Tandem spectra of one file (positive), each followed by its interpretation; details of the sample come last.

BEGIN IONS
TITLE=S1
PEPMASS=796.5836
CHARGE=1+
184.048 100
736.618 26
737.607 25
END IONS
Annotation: Ion formula probably C45H83NO8P+. It comes off at 19.6 min.

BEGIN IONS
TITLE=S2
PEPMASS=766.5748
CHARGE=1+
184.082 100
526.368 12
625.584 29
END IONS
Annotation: Ion formula probably C44H81NO7P+. It comes off at 19.6 min.

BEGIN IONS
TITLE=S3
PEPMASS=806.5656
146.982 43 C2H5NaO4P+
601.520 25 C39H69O4+
623.502 100
747.494 57 C41H73NaO8P+ (C3H9N lost)
806.568 33 C44H82NNaO8P+ (precursor)
END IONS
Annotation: Likely the lipid PC 36:3 (C44H82NO8P, [M+Na]+). (p = 0.83). It comes off at 19.5 min.

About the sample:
Instrument: LTQ Velos ETD
Study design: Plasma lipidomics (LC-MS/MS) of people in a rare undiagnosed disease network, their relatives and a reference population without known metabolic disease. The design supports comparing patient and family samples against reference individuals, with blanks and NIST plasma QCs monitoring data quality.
Run type: pooled QC
Method: LC-MS/MS lipidomics positive mode
Data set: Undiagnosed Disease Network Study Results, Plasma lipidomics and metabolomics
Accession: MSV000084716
